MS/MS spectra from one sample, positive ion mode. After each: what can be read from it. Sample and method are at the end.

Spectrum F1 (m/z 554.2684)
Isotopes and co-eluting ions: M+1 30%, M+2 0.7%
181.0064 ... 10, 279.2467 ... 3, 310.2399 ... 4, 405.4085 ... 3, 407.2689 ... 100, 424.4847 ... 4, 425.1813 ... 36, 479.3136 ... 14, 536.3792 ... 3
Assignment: Candidate ion formulas, none certain: C30H40N3O5S+ (score 0.18, explains 66%). Elutes at 69.2 min. Collision energy 35.

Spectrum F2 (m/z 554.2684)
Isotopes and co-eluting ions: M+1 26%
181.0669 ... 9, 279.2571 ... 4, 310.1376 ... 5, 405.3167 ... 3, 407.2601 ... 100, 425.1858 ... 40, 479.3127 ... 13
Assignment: Candidate ion formulas, none certain: C30H40N3O5S+ (score 0.19, explains 73%). Elutes at 69.2 min. Collision energy 35.

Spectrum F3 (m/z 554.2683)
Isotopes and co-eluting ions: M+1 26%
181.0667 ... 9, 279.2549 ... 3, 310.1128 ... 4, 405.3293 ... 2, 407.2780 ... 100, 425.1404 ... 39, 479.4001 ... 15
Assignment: Candidate ion formulas, none certain: C30H40N3O5S+ (score 0.17, explains 75%). Elutes at 69.3 min. Collision energy 35.

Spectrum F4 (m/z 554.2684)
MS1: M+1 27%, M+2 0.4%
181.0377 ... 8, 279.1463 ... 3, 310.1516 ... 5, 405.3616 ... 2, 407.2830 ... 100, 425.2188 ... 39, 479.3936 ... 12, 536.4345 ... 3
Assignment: Candidate ion formulas, none certain: C30H40N3O5S+ (score 0.16, explains 76%). Elutes at 69.4 min. Collision energy 35.

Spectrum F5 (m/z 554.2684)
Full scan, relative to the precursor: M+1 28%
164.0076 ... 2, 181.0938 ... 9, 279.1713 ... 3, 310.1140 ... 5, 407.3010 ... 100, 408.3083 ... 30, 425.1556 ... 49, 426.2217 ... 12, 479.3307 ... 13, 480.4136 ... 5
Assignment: Candidate ion formulas, none certain: C22H46NNaO11P+ (score 0.12, explains 77%). Elutes at 69.5 min. Collision energy 35.

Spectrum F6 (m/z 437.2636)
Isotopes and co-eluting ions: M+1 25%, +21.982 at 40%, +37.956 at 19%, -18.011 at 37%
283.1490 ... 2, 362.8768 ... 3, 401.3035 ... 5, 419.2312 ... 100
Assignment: Candidate ion formulas, none certain: C23H37N2O6+ (score 0.11, explains 50%). Elutes at 69.6 min. Collision energy 35.

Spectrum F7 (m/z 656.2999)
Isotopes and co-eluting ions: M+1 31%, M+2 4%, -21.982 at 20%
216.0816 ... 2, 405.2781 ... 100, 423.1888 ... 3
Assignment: Candidate ion formulas, none certain: C34H46N3O8S+ (score 0.14, explains 82%). Elutes at 69.6 min. Collision energy 35.

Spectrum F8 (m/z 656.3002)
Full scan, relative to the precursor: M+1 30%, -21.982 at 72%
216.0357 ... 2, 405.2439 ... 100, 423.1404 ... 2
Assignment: Candidate ion formulas, none certain: C26H52NNaO14P+ (score 0.23, explains 90%). Elutes at 69.7 min. Collision energy 35.

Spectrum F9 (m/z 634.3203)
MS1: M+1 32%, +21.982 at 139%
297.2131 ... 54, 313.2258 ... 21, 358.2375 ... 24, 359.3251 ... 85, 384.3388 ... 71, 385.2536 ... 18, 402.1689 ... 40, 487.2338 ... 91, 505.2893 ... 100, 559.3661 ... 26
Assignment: Unknown. Elutes at 69.7 min. Collision energy 35.

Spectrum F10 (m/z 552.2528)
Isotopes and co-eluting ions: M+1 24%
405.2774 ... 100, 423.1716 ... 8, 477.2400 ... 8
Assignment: Candidate ion formulas, none certain: C30H38N3O5S+ (score 0.08, explains 88%). Elutes at 69.8 min. Collision energy 35.

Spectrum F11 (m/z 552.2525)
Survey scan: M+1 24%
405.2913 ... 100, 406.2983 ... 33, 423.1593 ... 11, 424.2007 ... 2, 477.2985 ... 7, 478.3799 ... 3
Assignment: Candidate ion formulas, none certain: C30H38N3O5S+ (score 0.17, explains 81%). Elutes at 69.8 min. Collision energy 35.

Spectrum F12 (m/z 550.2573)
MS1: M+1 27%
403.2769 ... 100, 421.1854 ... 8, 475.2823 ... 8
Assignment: Candidate ion formulas, none certain: C27H40N3O7S+ (score 0.17, explains 88%). Elutes at 69.9 min. Collision energy 35.

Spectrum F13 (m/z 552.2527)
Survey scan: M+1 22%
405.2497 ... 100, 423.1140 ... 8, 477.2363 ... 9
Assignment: Candidate ion formulas, none certain: C20H47N3O8PS2+ (score 0.12, explains 93%). Elutes at 69.9 min. Collision energy 35.

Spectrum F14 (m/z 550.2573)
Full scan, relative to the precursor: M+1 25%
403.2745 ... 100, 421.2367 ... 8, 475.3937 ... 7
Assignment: Candidate ion formulas, none certain: C28H41NO8P+ (score 0.19, explains 78%). Elutes at 69.9 min. Collision energy 35.

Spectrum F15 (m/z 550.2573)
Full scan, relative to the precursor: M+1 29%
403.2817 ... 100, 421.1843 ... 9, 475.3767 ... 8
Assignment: Candidate ion formulas, none certain: C27H40N3O7S+ (score 0.11, explains 79%). Elutes at 70.0 min. Collision energy 35.

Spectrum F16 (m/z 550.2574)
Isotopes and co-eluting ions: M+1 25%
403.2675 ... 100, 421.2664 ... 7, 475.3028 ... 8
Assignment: Candidate ion formulas, none certain: C29H45NO3PS2+ (score 0.72, explains 79%). If right, neutral C29H44NO3PS2, [M+H]+. Elutes at 70.0 min. Collision energy 35.

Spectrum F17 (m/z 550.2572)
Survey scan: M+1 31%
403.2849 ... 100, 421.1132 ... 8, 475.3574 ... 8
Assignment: Candidate ion formulas, none certain: C28H41NO8P+ (score 0.24, explains 64%); C27H40N3O7S+ (score 0.11, explains 64%); C26H45ClNO7S+ (score 0.09, explains 64%). Elutes at 70.0 min. Collision energy 35.

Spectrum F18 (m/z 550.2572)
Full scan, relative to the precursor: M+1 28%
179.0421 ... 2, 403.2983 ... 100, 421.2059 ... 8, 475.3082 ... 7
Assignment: Candidate ion formulas, none certain: C26H45ClNO7S+ (score 0.11, explains 76%). Elutes at 70.1 min. Collision energy 35.

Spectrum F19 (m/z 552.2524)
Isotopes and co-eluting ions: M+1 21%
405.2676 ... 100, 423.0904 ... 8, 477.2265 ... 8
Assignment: Candidate ion formulas, none certain: C30H38N3O5S+ (score 0.19, explains 87%). Elutes at 70.2 min. Collision energy 35.

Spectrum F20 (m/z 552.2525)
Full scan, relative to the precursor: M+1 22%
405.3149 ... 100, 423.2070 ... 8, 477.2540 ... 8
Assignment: Candidate ion formulas, none certain: C31H39FN3OS2+ (score 0.17, explains 93%). Elutes at 70.2 min. Collision energy 35.

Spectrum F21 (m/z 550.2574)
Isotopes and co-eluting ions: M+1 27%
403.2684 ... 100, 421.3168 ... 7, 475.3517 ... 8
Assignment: Candidate ion formulas, none certain: C26H45ClNO7S+ (score 0.10, explains 70%). Elutes at 70.3 min. Collision energy 35.

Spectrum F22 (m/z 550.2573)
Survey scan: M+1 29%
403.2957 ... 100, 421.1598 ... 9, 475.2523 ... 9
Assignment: Candidate ion formulas, none certain: C27H40N3O7S+ (score 0.17, explains 94%). Elutes at 70.4 min. Collision energy 35.

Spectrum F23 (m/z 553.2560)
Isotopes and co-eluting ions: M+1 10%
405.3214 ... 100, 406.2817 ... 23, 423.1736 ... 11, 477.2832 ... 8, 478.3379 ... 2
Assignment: Candidate ion formulas, none certain: C22H43N4O8P2+ (score 0.20, explains 90%). Elutes at 70.4 min. Collision energy 35.

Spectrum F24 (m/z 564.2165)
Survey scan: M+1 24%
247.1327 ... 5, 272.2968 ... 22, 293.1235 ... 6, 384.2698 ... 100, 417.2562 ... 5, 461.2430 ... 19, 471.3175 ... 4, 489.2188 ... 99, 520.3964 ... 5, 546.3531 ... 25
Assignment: Candidate ion formulas, none certain: C20H43N3O9PS2+ (score 0.26, explains 61%). Elutes at 70.4 min. Collision energy 35.

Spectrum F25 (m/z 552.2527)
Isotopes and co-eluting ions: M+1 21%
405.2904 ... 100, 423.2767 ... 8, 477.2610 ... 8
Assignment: Candidate ion formulas, none certain: C30H38N3O5S+ (score 0.17, explains 94%). Elutes at 70.5 min. Collision energy 35.

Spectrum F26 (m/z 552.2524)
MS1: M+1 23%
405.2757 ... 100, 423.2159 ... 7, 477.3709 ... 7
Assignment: Candidate ion formulas, none certain: C22H44NNaO11P+ (score 0.10, explains 79%). Elutes at 70.5 min. Collision energy 35.

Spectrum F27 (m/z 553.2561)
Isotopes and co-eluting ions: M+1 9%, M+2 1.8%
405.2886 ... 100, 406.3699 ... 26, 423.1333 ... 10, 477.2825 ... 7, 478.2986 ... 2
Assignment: Candidate ion formulas, none certain: C22H43N4O8P2+ (score 0.28, explains 77%). Elutes at 70.6 min. Collision energy 35.

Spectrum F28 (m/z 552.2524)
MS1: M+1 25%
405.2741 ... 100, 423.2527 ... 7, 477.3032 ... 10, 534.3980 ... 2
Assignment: Candidate ion formulas, none certain: C22H44NNaO11P+ (score 0.11, explains 78%). Elutes at 70.8 min. Collision energy 35.

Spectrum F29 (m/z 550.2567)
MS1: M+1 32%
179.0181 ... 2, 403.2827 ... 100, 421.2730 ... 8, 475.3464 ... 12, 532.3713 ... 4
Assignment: Candidate ion formulas, none certain: C28H41NO8P+ (score 0.36, explains 72%). Elutes at 70.8 min. Collision energy 35.

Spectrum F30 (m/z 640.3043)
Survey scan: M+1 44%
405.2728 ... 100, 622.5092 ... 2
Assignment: No annotation. Elutes at 70.9 min. Collision energy 35.

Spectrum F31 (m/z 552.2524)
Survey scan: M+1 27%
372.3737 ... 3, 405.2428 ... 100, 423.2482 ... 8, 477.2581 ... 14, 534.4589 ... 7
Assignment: Candidate ion formulas, none certain: C30H38N3O5S+ (score 0.19, explains 70%). Elutes at 70.9 min. Collision energy 35.

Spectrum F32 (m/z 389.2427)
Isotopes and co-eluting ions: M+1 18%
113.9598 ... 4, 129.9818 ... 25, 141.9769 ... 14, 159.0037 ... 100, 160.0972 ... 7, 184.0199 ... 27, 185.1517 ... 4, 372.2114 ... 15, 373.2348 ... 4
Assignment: Candidate ion formulas, none certain: C19H37ClF3O2+ (score 0.20, explains 40%). By mass alone: 160.0972 C7H14NO3+. Elutes at 71.0 min. Collision energy 35.

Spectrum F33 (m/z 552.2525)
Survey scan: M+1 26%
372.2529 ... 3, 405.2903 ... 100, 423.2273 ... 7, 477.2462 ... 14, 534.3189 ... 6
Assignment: Candidate ion formulas, none certain: C30H38N3O5S+ (score 0.19, explains 84%). Elutes at 71.0 min. Collision energy 35.

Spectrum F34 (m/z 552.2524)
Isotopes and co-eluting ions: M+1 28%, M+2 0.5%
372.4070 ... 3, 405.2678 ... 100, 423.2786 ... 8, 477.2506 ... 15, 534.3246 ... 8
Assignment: Candidate ion formulas, none certain: C30H38N3O5S+ (score 0.12, explains 82%). Elutes at 71.0 min. Collision energy 35.

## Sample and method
Listed for the study as a whole: Petroselinum crispum, blank sample
Instrument: LTQ-FT (Thermo Fisher Scientific)
Sample: organism: Petroselinum crispum; tissue: root; cultivar: Paramount; treatment: cultivation shelf grown, 34S labeled
Dataset: LC-MS analysis of parsley
